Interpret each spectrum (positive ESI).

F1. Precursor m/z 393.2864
71.0865	4
100.1129	7 (C6H14N+)
149.0236	23 (C8H5O3+)
150.0269	5
281.2268	3
376.2595	100 (C21H34N3O3+)
377.2627	27
378.2656	3
What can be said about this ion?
Best ion formula, uncertain: C21H37N4O3+. (p = 0.64). Eluted at 14.3 min.
Possible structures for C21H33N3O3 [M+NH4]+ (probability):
- CC(C)(C)C(=O)Nc1cc(NC(=O)C(C)(C)C)cc(NC(=O)C(C)(C)C)c1 0.25
- none of these 0.75

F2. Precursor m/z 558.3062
59.0503	53 (C3H7O+)
73.0659	30 (C4H9O+)
87.0449	46 (C4H7O2+)
89.0605	23
100.1128	46 (C6H14N+)
101.0604	40 (C5H9O2+)
105.0704	30 (C8H9+)
115.0758	30 (C6H11O2+)
196.0973	48 (C10H14NO3+)
211.1121	39 (C15H15O+)
213.1272	32 (C15H17O+)
239.1068	37 (C16H15O2+)
268.1331	100 (C17H18NO2+)
318.1476	31 (C18H22O5+•)
336.1588	21 (C18H24O6+•)
346.1431	20 (C19H22O6+•)
364.1536	24 (C19H24O7+•)
408.2178	21 (C25H30NO4+)
What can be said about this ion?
Best ion formula, uncertain: C31H44NO8+. (p = 0.61). Eluted at 14.4 min.

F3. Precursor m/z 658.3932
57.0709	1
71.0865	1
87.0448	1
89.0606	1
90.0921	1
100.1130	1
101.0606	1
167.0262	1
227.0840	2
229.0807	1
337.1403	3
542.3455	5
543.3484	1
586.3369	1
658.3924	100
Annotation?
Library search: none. No confident formula. By mass alone: 101.0606 C5H9O2+, 100.1130 C6H14N+, 90.0921 C4H12NO+, 89.0606 C4H9O2+, 87.0448 C4H7O2+, 71.0865 C5H11+, 57.0709 C4H9+. Commonly read as 89.0606 (polyethylene glycol unit), though other structures fit. Eluted at 14.4 min.

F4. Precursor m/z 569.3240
57.0710	2
71.0865	3
73.0658	3
85.1019	2
86.0608	4
89.0605	4
105.0707	2
134.0969	100 (C9H12N+)
135.1002	8
141.1138	2
208.1340	3
234.1489	13 (C14H20NO2+)
262.1438	13 (C15H20NO3+)
355.2627	5
Annotation?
Best ion formula, uncertain: C32H45N2O7+. Another ion of the same compound would help confirm this. (p = 0.58). Eluted at 14.4 min.

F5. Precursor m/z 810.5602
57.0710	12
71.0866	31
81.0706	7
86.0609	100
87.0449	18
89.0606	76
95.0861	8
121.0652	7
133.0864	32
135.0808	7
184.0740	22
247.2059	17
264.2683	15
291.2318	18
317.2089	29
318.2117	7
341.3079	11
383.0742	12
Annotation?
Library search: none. No confident formula. By mass alone: 135.0808 C9H11O+, 133.0864 C6H13O3+, 121.0652 C8H9O+, 95.0861 C7H11+, 89.0606 C4H9O2+, 87.0449 C4H7O2+, 86.0609 C4H8NO+, 81.0706 C6H9+. Commonly read as 133.0864 (polyethylene glycol unit), 89.0606 (polyethylene glycol unit), though other structures fit. Eluted at 14.4 min.

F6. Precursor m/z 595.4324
76.0404	17 (C2H6NO2+)
105.0706	14 (C8H9+)
146.1178	55 (C7H16NO2+)
209.1337	13 (C16H17+)
213.1643	12 (C16H21+)
227.0828	18 (C13H11N2O2+)
227.1436	14 (C16H19O+)
228.1617	10
267.1351	18 (C13H19N2O4+)
310.3100	12
319.2425	35 (C24H31+)
320.2472	8
335.2383	12
337.2527	93
338.2558	25
436.1710	15
482.3632	100 (C31H48NO3+)
483.3654	35
Which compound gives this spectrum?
C33H59N2O7+; most likely C33H55NO7 as [M+NH4]+. No structure assigned. (p = 0.88). Eluted at 14.4 min.

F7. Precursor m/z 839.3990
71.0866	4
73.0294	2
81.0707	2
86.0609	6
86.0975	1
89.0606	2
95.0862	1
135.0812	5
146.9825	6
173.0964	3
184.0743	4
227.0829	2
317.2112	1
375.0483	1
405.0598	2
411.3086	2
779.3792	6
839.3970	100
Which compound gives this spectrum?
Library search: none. No confident formula. Precursor loses C2H4O2 to 779.3792. By mass alone: 135.0812 C9H11O+, 95.0862 C7H11+, 89.0606 C4H9O2+, 86.0975 C5H12N+, 86.0609 C4H8NO+, 81.0707 C6H9+, 73.0294 C3H5O2+. Commonly read as 89.0606 (polyethylene glycol unit), though other structures fit. Eluted at 14.4 min.

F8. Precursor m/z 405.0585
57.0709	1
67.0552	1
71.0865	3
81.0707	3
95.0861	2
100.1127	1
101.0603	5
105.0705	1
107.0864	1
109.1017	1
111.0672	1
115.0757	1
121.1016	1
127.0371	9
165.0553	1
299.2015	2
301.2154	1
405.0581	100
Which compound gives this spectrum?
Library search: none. No confident formula. By mass alone: 121.1016 C9H13+, 115.0757 C6H11O2+, 109.1017 C8H13+, 107.0864 C8H11+, 105.0705 C8H9+, 101.0603 C5H9O2+, 100.1127 C6H14N+, 95.0861 C7H11+, 81.0707 C6H9+, 71.0865 C5H11+, 67.0552 C5H7+. Eluted at 14.4 min.

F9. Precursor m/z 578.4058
76.0402	31 (C2H6NO2+)
89.0606	24
105.0705	34 (C8H9+)
115.0758	22 (C6H11O2+)
146.1178	45 (C7H16NO2+)
209.1331	29 (C16H17+)
227.1433	32 (C16H19O+)
253.1570	17
317.2277	21 (C24H29+)
319.2426	31
335.2375	100
336.2400	28
337.2527	69
338.2543	19
353.2481	25
412.2841	24 (C23H40O6+•)
428.2807	24
482.3615	24 (C28H50O6+•)
Best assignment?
C33H56NO7+; most likely C33H55NO7 as [M+H]+. No structure assigned. This scan alone may not settle the call. (p = 0.87). Eluted at 14.4 min.

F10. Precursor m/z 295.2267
67.0553	29 (C5H7+)
69.0709	30 (C5H9+)
79.0551	21 (C6H7+)
81.0708	36 (C6H9+)
93.0707	40 (C7H9+)
95.0499	32 (C6H7O+)
95.0863	23 (C7H11+)
105.0705	19 (C8H9+)
107.0861	39 (C8H11+)
109.1017	21 (C8H13+)
125.0966	20 (C8H13O+)
133.1016	26 (C10H13+)
135.1171	19 (C10H15+)
147.1170	24 (C11H15+)
151.1119	100 (C10H15O+)
161.1326	32 (C12H17+)
249.2213	20 (C17H29O+)
277.2163	87 (C18H29O2+)
Best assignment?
Tentatively the lipid FA 18:3;O (C18H30O3, [M+H]+). (p = 0.56). Eluted at 14.5 min.

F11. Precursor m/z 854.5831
71.0866	37 (C5H11+)
85.1019	28 (C6H13+)
86.0608	19
87.0448	27 (C4H7O2+)
89.0606	100 (C4H9O2+)
117.0549	5 (C5H9O3+)
131.0710	5 (C6H11O3+)
133.0864	42 (C6H13O3+)
135.0810	32 (C9H11O+)
147.0806	10 (C10H11O+)
173.0962	17 (C12H13O+)
184.0744	8
227.0829	20
247.2056	25 (C17H27O+)
291.2329	24 (C19H31O2+)
389.0634	67
390.0653	12
391.0417	5
Identity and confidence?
[M+NH4]+ of C43H80O15; a weak lead is CCCCCCCCCc1ccc(OCCOCCOCCOCCOCCOCCOCCOCCOCCOCCOCCOCCOCCOCCO)cc1 or something close to it. (p = 0.52). Eluted at 14.5 min.
Possible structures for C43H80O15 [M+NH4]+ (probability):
- CCCCCCCCCc1ccc(OCCOCCOCCOCCOCCOCCOCCOCCOCCOCCOCCOCCOCCOCCO)cc1 0.32
- CCC(C)CCC(CC)c1ccc(OCCOCCOCCOCCOCCOCCOCCOCCOCCOCCOCCOCCOCCOCCO)cc1 0.06
- CCCCCCC(C)(C)c1ccc(OCCOCCOCCOCCOCCOCCOCCOCCOCCOCCOCCOCCOCCOCCO)cc1 0.04
- none of these 0.58

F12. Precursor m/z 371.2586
71.0866	20 (C5H11+)
73.0294	24 (C3H5O2+)
81.0709	15 (C6H9+)
89.0605	34
95.0864	20 (C7H11+)
101.0605	12 (C5H9O2+)
109.1016	13 (C8H13+)
121.0655	19 (C8H9O+)
133.0866	21
133.1015	20 (C10H13+)
240.2679	16
283.2632	19
335.2369	30 (C24H31O+)
337.2511	15
353.2467	49
354.2487	13
355.2641	21
371.2583	100 (precursor)
What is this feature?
Best ion formula, uncertain: C24H35O3+. (p = 0.84). Eluted at 14.5 min.

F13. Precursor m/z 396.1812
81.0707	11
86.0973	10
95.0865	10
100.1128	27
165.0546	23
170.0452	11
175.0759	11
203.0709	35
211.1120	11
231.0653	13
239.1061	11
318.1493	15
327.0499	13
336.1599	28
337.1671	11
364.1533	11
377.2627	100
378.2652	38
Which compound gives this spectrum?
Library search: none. No confident formula. By mass alone: 100.1128 C6H14N+, 95.0865 C7H11+, 86.0973 C5H12N+, 81.0707 C6H9+. Eluted at 14.5 min.

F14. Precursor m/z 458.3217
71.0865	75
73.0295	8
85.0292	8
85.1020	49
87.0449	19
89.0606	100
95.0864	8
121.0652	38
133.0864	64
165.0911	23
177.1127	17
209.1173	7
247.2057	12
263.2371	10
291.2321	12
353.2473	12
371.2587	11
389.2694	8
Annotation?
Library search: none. Ranked ion formulas (unconfirmed): C23H44N3O6+ (score 0.33, explains 97%). By mass alone: 133.0864 C6H13O3+, 121.0652 C8H9O+, 95.0864 C7H11+, 89.0606 C4H9O2+, 87.0449 C4H7O2+, 85.1020 C6H13+, 85.0292 C4H5O2+, 71.0865 C5H11+. Commonly read as 133.0864 (polyethylene glycol unit), 89.0606 (polyethylene glycol unit), though other structures fit. Eluted at 14.5 min.

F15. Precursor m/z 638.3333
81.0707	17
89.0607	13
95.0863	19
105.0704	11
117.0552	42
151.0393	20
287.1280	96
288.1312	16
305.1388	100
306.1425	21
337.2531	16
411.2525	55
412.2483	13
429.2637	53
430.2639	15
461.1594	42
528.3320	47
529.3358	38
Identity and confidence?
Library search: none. No confident formula. By mass alone: 117.0552 C5H9O3+, 105.0704 C8H9+, 95.0863 C7H11+, 89.0607 C4H9O2+, 81.0707 C6H9+. Eluted at 14.5 min.

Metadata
Source: Fusarium fujikuroi
Acquired on: Q Exactive
Sample metadata: treatment: conditioned medium of R. solanacearum ΔrmyA mutant (no ralsolamycin); medium: low-nitrogen ICI medium (6 mM NH4NO3); material: culture extract
Project: Fusarium
